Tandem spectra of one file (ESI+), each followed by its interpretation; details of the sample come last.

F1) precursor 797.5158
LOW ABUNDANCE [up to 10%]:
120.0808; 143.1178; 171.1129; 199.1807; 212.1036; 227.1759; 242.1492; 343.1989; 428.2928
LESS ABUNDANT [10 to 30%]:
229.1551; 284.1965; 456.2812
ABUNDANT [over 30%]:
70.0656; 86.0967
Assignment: Ion C38H69N8O10+, likely [M+H]+ of C38H68N8O10; structure open. A better scan would help confirm this. Elutes at 190 s.
Peak assignments: 428.2928 C25H38N3O3+ | 284.1965 C14H26N3O3+ | 229.1551 C11H21N2O3+ | 227.1759 C12H23N2O2+ | 212.1036 C9H14N3O3+ | 199.1807 C11H23N2O+ | 171.1129 C8H15N2O2+ | 143.1178 C7H15N2O+ | 86.0967 C5H12N+ | 70.0656 C4H8N+

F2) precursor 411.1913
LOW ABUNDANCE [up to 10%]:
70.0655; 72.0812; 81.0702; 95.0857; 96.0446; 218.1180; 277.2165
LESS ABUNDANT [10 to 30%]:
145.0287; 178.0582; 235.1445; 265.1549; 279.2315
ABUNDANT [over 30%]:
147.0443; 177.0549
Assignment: [M+H]+ of C23H26N2O5, probably COc1cc(C=CC(=O)NCCCCNC(=O)C=Cc2ccc(O)cc2)ccc1O. Elutes at 190 s.
Structure candidates for C23H26N2O5 [M+H]+, most likely first: COc1cc(C=CC(=O)NCCCCNC(=O)C=Cc2ccc(O)cc2)ccc1O, p=0.71 | Coumaroyl feruloylputrescine, COc1cc(C=CC(=O)N(CCCCN)C(=O)C=Cc2ccc(O)cc2)ccc1O, p=0.04 | not listed, p=0.25
Peak assignments: 265.1549 C14H21N2O3+ | 235.1445 C13H19N2O2+ (*NCCCCNC(=O)C=Cc1ccc(O)cc1) | 218.1180 C13H16NO2+ (*CCCCNC(=O)C=Cc1ccc(O)cc1) | 177.0549 C10H9O3+ feruloyl acylium | 147.0443 C9H7O2+ coumaroyl acylium | 145.0287 C9H5O2+ | 96.0446 C5H6NO+ | 95.0857 C7H11+ | 81.0702 C6H9+ | 72.0812 C4H10N+ | 70.0655 C4H8N+

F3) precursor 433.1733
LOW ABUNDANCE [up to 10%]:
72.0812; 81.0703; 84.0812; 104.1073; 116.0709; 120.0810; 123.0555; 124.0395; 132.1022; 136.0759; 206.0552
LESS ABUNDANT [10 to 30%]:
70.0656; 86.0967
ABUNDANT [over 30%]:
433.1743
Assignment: Tentatively COc1cc(C=CC(=O)NCCCCNC(=O)C=Cc2ccc(O)cc2)ccc1O (C23H26N2O5, [M+Na]+). Another ion of the same compound would help confirm this. Elutes at 190 s.
Peak assignments: 433.1743 C23H26N2NaO5+ (precursor) | 206.0552 C9H11NaO4+• | 136.0759 C8H10NO+ | 132.1022 C6H14NO2+ | 124.0395 C6H6NO2+ | 123.0555 C6H7N2O+ | 116.0709 C5H10NO2+ | 104.1073 C5H14NO+ | 86.0967 C5H12N+ | 84.0812 C5H10N+ | 81.0703 C6H9+ | 72.0812 C4H10N+ | 70.0656 C4H8N+

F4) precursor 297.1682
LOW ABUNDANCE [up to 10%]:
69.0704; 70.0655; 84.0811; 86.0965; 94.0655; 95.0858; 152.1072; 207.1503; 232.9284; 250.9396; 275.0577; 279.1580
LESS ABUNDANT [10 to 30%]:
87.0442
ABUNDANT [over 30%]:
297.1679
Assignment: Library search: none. No formula scored well. Mass differences fit H2O to 279.1580. By mass alone: 95.0858 C7H11+, 94.0655 C6H8N+, 87.0442 C4H7O2+, 86.0965 C5H12N+, 84.0811 C5H10N+, 70.0655 C4H8N+, 69.0704 C5H9+. Elutes at 191 s.

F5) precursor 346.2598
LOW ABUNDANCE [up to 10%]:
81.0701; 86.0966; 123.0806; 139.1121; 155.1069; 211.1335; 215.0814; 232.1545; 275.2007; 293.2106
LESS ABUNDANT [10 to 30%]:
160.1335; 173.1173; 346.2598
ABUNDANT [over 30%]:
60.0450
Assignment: Best ion formula, uncertain: C18H36NO5+. A better scan would help confirm this. Elutes at 192 s.
Peak assignments: 346.2598 C18H36NO5+ (precursor) | 293.2106 C18H29O3+ | 275.2007 C18H27O2+ | 232.1545 C11H22NO4+ | 173.1173 C9H17O3+ | 160.1335 C8H18NO2+ | 155.1069 C9H15O2+ | 139.1121 C9H15O+ | 123.0806 C8H11O+ | 86.0966 C5H12N+ | 81.0701 C6H9+ | 60.0450 C2H6NO+

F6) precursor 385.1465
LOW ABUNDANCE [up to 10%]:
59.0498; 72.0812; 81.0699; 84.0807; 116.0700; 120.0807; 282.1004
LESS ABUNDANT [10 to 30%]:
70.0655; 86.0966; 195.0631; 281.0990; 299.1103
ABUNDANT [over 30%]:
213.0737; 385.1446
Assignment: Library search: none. No formula scored well. By mass alone: 116.0700 C5H10NO2+, 86.0966 C5H12N+, 84.0807 C5H10N+, 81.0699 C6H9+, 72.0812 C4H10N+, 70.0655 C4H8N+, 59.0498 C3H7O+. Elutes at 192 s.

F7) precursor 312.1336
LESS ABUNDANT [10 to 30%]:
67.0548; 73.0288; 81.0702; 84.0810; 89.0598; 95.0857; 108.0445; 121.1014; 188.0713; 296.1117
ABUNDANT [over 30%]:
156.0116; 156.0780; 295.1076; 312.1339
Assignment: Ion C17H18N3O3+, likely [M+H]+ of C17H17N3O3; structure open. A better scan would help confirm this. Elutes at 193 s.
Peak assignments: 312.1339 C17H18N3O3+ (precursor) | 295.1076 C17H15N2O3+ | 188.0713 C11H10NO2+ | 121.1014 C9H13+ | 108.0445 C6H6NO+ | 95.0857 C7H11+ | 84.0810 C5H10N+ | 81.0702 C6H9+ | 73.0288 C3H5O2+ | 67.0548 C5H7+

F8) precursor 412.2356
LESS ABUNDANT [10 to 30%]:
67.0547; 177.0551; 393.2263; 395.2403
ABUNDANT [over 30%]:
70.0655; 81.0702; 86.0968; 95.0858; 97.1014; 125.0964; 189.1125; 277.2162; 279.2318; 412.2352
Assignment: Best ion formula, uncertain: C18H38NO7S+. A better scan would help confirm this. Elutes at 193 s.
Peak assignments: 412.2352 C18H38NO7S+ (precursor) | 189.1125 C9H17O4+ | 177.0551 C10H9O3+ | 125.0964 C8H13O+ | 97.1014 C7H13+ | 95.0858 C7H11+ | 81.0702 C6H9+ | 67.0547 C5H7+

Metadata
Species: Mus musculus
MS platform: QExactive
Strain: DBA/2J
Time: 1 week
Material: feces
Title: Mouse Paroxetine administration
MassIVE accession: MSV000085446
